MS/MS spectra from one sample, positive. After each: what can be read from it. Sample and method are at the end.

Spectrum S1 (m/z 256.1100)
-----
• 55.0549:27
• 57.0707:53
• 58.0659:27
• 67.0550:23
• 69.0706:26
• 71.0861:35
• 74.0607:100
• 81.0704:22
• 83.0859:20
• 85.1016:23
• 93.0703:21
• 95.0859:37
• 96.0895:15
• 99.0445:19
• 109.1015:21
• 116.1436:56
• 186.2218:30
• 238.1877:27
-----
Tentative composition C13H19ClNO2+. This scan alone may not settle the call. RT 5.9 min.
Annotated peaks: 55.0549: C4H7+; 57.0707: C4H9+; 58.0659: C3H8N+; 67.0550: C5H7+; 69.0706: C5H9+; 71.0861: C5H11+; 74.0607: C3H8NO+; 81.0704: C6H9+; 83.0859: C6H11+; 85.1016: C6H13+; 93.0703: C7H9+; 95.0859: C7H11+; 99.0445: C5H7O2+; 109.1015: C8H13+

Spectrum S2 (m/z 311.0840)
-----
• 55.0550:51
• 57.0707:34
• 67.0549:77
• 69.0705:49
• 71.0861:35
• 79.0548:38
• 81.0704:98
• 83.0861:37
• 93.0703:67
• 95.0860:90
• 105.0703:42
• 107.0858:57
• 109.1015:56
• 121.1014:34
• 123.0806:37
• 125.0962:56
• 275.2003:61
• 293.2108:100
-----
Fragments with one fitting formula: 109.1015 C8H13+, 107.0858 C8H11+, 105.0703 C8H9+, 95.0860 C7H11+, 93.0703 C7H9+, 83.0861 C6H11+, 81.0704 C6H9+, 79.0548 C6H7+, 71.0861 C5H11+, 69.0705 C5H9+, 67.0549 C5H7+, 57.0707 C4H9+, 55.0550 C4H7+. RT 5.9 min.

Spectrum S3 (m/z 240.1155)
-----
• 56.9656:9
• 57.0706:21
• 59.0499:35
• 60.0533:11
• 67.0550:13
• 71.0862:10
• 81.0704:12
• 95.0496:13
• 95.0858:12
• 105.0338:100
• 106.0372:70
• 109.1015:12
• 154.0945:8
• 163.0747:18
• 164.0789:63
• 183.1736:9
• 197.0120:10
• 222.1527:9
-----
Tentative composition C13H19ClNO+. The call may need more than this one scan. RT 5.9 min.
Annotated peaks: 57.0706: C4H9+; 59.0499: C3H7O+; 67.0550: C5H7+; 71.0862: C5H11+; 81.0704: C6H9+; 95.0496: C6H7O+; 95.0858: C7H11+; 105.0338: C7H5O+; 109.1015: C8H13+

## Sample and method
Source given for the study: chemicals
Instrument: Q Exactive Plus
Sample: time: 10080 min; dose: 10 uM; material: carnitine; setting: Bench surface
Study: Swabbing Project Massive Documents data
